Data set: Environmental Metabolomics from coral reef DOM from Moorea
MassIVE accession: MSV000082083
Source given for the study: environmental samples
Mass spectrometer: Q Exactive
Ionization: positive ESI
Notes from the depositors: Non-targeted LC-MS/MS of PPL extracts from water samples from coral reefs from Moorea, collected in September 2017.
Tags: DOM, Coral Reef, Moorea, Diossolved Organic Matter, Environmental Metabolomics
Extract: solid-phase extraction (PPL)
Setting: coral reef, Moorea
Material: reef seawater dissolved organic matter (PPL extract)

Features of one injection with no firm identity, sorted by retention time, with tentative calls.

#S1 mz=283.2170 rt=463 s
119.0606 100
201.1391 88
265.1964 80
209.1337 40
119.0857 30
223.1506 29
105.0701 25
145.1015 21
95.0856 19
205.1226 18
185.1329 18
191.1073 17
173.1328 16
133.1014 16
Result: Fragments with one fitting formula: 173.1328 C13H17+, 145.1015 C11H13+, 133.1014 C10H13+, 119.0857 C9H11+, 119.0606 C7H7N2+, 105.0701 C8H9+, 95.0856 C7H11+. Formula: undetermined. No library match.

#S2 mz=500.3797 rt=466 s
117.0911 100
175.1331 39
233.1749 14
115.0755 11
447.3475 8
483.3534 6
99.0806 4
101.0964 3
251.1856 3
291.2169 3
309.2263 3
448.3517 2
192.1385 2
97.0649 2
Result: Fragments with one fitting formula: 117.0911 C6H13O2+, 115.0755 C6H11O2+. Formula: undetermined. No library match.

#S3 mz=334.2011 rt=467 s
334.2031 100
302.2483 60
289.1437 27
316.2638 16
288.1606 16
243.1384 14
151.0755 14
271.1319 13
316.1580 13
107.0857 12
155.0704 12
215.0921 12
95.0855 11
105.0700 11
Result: Fragments with one fitting formula: 155.0704 C8H11O3+, 107.0857 C8H11+, 105.0700 C8H9+, 95.0855 C7H11+. Formula: undetermined. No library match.

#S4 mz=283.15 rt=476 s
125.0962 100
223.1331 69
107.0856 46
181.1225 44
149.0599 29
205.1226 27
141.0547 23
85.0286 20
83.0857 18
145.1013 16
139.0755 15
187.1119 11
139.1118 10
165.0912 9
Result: Fragments with one fitting formula: 145.1013 C11H13+, 139.1118 C9H15O+, 125.0962 C8H13O+, 107.0856 C8H11+, 85.0286 C4H5O2+, 83.0857 C6H11+. Formula: undetermined. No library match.

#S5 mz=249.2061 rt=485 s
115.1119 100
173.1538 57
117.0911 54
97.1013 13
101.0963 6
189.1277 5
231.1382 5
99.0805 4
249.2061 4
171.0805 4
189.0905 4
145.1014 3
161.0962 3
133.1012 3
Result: Fragments with one fitting formula: 173.1538 C10H21O2+, 117.0911 C6H13O2+, 115.1119 C7H15O+, 101.0963 C6H13O+. Formula: undetermined. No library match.

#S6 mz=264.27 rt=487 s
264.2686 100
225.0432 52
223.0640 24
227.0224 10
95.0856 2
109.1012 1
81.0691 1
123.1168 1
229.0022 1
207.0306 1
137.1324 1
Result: Likely siloxane background ion. Estimated probability 0.95.

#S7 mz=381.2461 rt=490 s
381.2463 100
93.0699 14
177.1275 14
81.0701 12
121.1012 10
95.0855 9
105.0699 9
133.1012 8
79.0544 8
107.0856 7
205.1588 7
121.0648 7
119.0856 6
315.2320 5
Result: Fragments with one fitting formula: 133.1012 C10H13+, 121.1012 C9H13+, 121.0648 C8H9O+, 119.0856 C9H11+, 107.0856 C8H11+, 105.0699 C8H9+, 95.0855 C7H11+, 93.0699 C7H9+, 81.0701 C6H9+, 79.0544 C6H7+. Formula: undetermined. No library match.

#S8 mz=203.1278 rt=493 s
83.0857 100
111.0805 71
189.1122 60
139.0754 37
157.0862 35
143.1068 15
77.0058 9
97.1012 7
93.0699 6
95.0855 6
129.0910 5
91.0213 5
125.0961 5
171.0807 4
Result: Fragments with one fitting formula: 157.0862 C8H13O3+, 143.1068 C8H15O2+, 129.0910 C7H13O2+, 111.0805 C7H11O+, 97.1012 C7H13+, 95.0855 C7H11+, 83.0857 C6H11+. Formula: undetermined. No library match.

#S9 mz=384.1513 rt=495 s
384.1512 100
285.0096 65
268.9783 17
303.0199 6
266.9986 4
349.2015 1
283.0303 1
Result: Likely siloxane background ion. Estimated probability 0.95.

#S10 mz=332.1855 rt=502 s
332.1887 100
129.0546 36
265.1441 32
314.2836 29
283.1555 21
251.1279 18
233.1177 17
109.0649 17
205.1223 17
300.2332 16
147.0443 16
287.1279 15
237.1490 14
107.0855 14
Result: Fragments with one fitting formula: 129.0546 C6H9O3+, 109.0649 C7H9O+, 107.0855 C8H11+. Formula: undetermined. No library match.

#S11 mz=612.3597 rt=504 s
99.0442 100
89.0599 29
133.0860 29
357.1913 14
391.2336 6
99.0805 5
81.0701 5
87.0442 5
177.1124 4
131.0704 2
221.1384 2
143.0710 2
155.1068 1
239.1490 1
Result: Fragments with one fitting formula: 133.0860 C6H13O3+, 99.0805 C6H11O+, 99.0442 C5H7O2+, 89.0599 C4H9O2+. Possible markers: 133.0860 (polyethylene glycol unit), 89.0599 (polyethylene glycol unit). Formula: undetermined. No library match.

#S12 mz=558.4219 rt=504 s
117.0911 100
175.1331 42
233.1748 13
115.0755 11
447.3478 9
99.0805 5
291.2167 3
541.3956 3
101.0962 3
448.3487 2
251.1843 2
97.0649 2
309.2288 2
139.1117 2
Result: Fragments with one fitting formula: 117.0911 C6H13O2+, 115.0755 C6H11O2+. Formula: undetermined. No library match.

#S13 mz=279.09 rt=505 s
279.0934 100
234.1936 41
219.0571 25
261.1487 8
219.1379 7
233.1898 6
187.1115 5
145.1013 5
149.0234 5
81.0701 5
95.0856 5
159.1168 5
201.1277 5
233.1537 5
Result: Fragments with one fitting formula: 159.1168 C12H15+, 145.1013 C11H13+, 95.0856 C7H11+, 81.0701 C6H9+. Formula: undetermined. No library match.

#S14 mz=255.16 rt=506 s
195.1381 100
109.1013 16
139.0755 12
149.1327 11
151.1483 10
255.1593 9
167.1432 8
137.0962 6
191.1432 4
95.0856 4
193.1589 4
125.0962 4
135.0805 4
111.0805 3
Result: Fragments with one fitting formula: 167.1432 C11H19O+, 151.1483 C11H19+, 149.1327 C11H17+, 137.0962 C9H13O+, 109.1013 C8H13+. Formula: undetermined. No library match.

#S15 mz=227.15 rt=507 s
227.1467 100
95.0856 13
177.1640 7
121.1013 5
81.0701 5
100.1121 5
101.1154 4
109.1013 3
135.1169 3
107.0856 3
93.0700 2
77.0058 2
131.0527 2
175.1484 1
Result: Fragments with one fitting formula: 135.1169 C10H15+, 121.1013 C9H13+, 107.0856 C8H11+, 100.1121 C6H14N+, 95.0856 C7H11+. Formula: undetermined. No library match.

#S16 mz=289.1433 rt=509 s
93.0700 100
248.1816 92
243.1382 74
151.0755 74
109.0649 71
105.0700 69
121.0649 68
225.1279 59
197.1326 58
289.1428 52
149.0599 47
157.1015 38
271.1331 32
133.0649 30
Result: Fragments with one fitting formula: 157.1015 C12H13+, 121.0649 C8H9O+, 109.0649 C7H9O+, 105.0700 C8H9+, 93.0700 C7H9+. Formula: undetermined. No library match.

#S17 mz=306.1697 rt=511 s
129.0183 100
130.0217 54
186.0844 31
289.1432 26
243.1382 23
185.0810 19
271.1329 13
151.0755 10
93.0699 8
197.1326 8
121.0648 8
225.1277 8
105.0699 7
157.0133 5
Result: Fragments with one fitting formula: 129.0183 C5H5O4+, 121.0648 C8H9O+, 105.0699 C8H9+, 93.0699 C7H9+. Formula: undetermined. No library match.

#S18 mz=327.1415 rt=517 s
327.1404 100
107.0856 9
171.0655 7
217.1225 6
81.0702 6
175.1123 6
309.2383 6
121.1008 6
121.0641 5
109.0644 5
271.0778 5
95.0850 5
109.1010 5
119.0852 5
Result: Fragments with one fitting formula: 171.0655 C8H11O4+, 121.1008 C9H13+, 119.0852 C9H11+, 109.1010 C8H13+, 107.0856 C8H11+, 95.0850 C7H11+, 81.0702 C6H9+. Formula: undetermined. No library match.

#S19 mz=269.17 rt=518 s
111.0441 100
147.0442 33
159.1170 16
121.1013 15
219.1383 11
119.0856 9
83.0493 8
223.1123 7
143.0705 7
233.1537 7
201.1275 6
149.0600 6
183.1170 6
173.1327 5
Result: Fragments with one fitting formula: 121.1013 C9H13+, 119.0856 C9H11+, 83.0493 C5H7O+. Formula: undetermined. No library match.

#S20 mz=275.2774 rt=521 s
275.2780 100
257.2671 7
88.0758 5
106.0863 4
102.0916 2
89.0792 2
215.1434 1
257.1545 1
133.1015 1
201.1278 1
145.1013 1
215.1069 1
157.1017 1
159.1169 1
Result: Formula: undetermined. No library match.

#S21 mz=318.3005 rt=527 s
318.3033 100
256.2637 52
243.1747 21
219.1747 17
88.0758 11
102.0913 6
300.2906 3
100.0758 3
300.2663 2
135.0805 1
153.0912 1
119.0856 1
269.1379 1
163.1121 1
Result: Fragments with one fitting formula: 102.0913 C5H12NO+, 100.0758 C5H10NO+, 88.0758 C4H10NO+. Formula: undetermined. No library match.

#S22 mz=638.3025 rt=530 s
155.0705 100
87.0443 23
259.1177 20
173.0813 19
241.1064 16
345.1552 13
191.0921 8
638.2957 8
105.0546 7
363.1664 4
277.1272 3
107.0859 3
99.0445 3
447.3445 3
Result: Fragments with one fitting formula: 155.0705 C8H11O3+, 105.0546 C4H9O3+, 87.0443 C4H7O2+. Formula: undetermined. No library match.

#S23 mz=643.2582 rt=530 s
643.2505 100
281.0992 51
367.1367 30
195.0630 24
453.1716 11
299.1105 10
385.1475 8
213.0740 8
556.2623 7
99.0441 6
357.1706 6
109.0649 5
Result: Fragments with one fitting formula: 109.0649 C7H9O+, 99.0441 C5H7O2+. Formula: undetermined. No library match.

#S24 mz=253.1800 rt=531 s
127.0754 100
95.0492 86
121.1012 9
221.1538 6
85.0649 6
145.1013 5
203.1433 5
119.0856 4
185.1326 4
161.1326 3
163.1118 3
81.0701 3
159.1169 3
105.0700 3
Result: Fragments with one fitting formula: 127.0754 C7H11O2+, 121.1012 C9H13+, 95.0492 C6H7O+, 85.0649 C5H9O+. Formula: undetermined. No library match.

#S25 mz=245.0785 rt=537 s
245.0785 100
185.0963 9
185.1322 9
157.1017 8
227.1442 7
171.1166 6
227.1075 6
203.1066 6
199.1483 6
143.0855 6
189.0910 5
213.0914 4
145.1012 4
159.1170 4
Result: Fragments with one fitting formula: 145.1012 C11H13+, 143.0855 C11H11+. Formula: undetermined. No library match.

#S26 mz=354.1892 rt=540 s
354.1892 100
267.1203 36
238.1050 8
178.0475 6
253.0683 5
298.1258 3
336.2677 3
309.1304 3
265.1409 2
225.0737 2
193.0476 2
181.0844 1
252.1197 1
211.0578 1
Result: Formula: undetermined. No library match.

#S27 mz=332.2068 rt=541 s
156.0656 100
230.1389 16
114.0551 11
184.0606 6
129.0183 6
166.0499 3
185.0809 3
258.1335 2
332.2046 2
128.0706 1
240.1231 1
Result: Fragments with one fitting formula: 156.0656 C7H10NO3+, 129.0183 C5H5O4+, 114.0551 C5H8NO2+. Formula: undetermined. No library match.

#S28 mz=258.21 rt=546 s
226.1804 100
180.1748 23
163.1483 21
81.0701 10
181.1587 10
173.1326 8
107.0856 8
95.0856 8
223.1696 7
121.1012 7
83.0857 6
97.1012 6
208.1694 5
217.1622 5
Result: Formula: undetermined. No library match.

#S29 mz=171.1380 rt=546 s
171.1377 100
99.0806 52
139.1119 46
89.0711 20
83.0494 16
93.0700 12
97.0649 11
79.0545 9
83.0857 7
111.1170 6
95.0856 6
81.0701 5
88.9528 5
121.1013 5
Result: Fragments with one fitting formula: 139.1119 C9H15O+, 111.1170 C8H15+, 99.0806 C6H11O+, 97.0649 C6H9O+, 95.0856 C7H11+, 83.0857 C6H11+, 83.0494 C5H7O+, 81.0701 C6H9+. Formula: undetermined. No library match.
